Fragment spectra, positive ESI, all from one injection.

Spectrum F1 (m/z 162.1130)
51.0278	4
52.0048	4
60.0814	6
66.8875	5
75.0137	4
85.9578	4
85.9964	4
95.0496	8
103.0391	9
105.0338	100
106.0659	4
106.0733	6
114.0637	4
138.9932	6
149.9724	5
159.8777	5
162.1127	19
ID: Ion formula probably C7H16NO3+. Much of the strong signal is not assigned to this ion. Elutes at 6.7 min.

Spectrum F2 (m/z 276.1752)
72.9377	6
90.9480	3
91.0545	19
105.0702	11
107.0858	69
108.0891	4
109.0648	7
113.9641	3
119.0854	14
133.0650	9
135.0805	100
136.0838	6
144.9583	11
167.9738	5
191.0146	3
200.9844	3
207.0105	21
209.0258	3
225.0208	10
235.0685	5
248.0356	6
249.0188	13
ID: The ion is C20H22N+. A better scan would help confirm this. Much of the strong signal is not assigned to this ion. Elutes at 5.7 min.

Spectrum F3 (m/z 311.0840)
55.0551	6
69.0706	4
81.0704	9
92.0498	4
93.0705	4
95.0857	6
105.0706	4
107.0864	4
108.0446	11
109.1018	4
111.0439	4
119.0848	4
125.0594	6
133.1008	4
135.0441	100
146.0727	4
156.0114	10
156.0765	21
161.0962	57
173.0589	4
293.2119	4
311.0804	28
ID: Small ions: 125.0594 C7H9O2+, 108.0446 C6H6NO+, 95.0857 C7H11+, 81.0704 C6H9+. Elutes at 6.6 min.

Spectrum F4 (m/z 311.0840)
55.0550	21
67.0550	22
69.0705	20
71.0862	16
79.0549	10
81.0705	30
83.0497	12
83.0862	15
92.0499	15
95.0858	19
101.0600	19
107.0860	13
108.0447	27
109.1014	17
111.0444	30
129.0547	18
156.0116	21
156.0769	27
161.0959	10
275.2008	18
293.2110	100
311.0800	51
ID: Small ions: 129.0547 C6H9O3+, 111.0444 C6H7O2+, 109.1014 C8H13+, 108.0447 C6H6NO+, 107.0860 C8H11+, 101.0600 C5H9O2+, 95.0858 C7H11+, 92.0499 C6H6N+, 83.0497 C5H7O+. Elutes at 6.2 min.

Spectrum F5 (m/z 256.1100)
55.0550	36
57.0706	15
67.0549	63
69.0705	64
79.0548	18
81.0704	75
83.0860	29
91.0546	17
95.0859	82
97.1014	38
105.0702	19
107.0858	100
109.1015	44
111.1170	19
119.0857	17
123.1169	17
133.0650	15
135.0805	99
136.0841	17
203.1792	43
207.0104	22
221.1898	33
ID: Small ions: 135.0805 C9H11O+, 123.1169 C9H15+, 119.0857 C9H11+, 111.1170 C8H15+, 109.1015 C8H13+, 107.0858 C8H11+, 105.0702 C8H9+, 97.1014 C7H13+, 95.0859 C7H11+, 91.0546 C7H7+, 83.0860 C6H11+. Often a marker: 91.0546 (benzyl or tropylium); isomers are possible. Ranked ion formulas (unconfirmed): C13H19ClNO2+, score 0.11. Elutes at 5.7 min.

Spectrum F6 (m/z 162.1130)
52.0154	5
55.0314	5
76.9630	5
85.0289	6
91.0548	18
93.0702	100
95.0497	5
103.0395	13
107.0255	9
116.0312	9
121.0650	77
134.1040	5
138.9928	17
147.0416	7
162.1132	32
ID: The ion is C7H16NO3+. Elutes at 5.2 min.

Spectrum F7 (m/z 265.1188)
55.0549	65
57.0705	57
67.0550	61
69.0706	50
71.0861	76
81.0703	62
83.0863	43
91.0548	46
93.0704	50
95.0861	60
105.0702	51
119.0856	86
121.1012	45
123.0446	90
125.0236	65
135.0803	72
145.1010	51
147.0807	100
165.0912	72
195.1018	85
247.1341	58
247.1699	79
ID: Ion formula probably C13H17N2O4+. Elutes at 6.1 min.
Peak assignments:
- m/z 55.0549 C4H7+
- m/z 57.0705 C4H9+
- m/z 67.0550 C5H7+ loss of C8H10N2O4
- m/z 69.0706 C5H9+ loss of C8H8N2O4
- m/z 71.0861 C5H11+ loss of C8H6N2O4
- m/z 81.0703 C6H9+ loss of C7H8N2O4
- m/z 83.0863 C6H11+ loss of C7H6N2O4
- m/z 91.0548 C7H7+ loss of C6H10N2O4
- m/z 93.0704 C7H9+ loss of C6H8N2O4
- m/z 95.0861 C7H11+ loss of C6H6N2O4
- m/z 105.0702 C8H9+ loss of C5H8N2O4
- m/z 119.0856 C9H11+ loss of C4H6N2O4
- m/z 121.1012 C9H13+ loss of C4H4N2O4
- m/z 123.0446 C7H7O2+ loss of C6H10N2O2
- m/z 125.0236 C6H5O3+ loss of C7H12N2O
- m/z 135.0803 C9H11O+ loss of C4H6N2O3
- m/z 145.1010 C11H13+ loss of C2H4N2O4
- m/z 147.0807 C10H11O+ loss of C3H6N2O3
- m/z 165.0912 C10H13O2+ loss of C3H4N2O2
- m/z 195.1018 C11H15O3+ loss of C2H2N2O

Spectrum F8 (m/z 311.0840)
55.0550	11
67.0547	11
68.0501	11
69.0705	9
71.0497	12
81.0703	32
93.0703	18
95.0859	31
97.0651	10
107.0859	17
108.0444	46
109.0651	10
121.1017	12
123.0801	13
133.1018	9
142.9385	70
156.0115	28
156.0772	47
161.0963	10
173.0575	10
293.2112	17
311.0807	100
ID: Small ions: 109.0651 C7H9O+, 108.0444 C6H6NO+, 107.0859 C8H11+, 97.0651 C6H9O+, 95.0859 C7H11+, 93.0703 C7H9+, 81.0703 C6H9+, 67.0547 C5H7+. Elutes at 5.8 min.

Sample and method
Source given for the study: chemicals
MS platform: Q Exactive Plus
Study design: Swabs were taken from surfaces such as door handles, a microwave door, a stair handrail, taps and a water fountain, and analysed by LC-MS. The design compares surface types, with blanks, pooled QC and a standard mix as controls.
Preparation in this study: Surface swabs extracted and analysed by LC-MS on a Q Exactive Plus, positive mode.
Run details: method: positive mode, Q Exactive Plus; setting: tap; material: surface swab
Study: 06242021-swab-project- -run-by
